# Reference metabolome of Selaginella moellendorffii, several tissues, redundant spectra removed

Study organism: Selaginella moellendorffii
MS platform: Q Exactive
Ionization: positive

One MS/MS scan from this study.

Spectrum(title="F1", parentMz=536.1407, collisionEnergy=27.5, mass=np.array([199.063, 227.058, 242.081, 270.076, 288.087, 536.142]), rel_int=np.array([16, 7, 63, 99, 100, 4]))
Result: Ion formula probably C24H26NO13+.
Assigned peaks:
- 199.063 = C12H9NO2+•
- 242.081 = C14H12NO3+
- 270.076 = C15H12NO4+
- 288.087 = C15H14NO5+
- 536.142 = C24H26NO13+ (precursor)
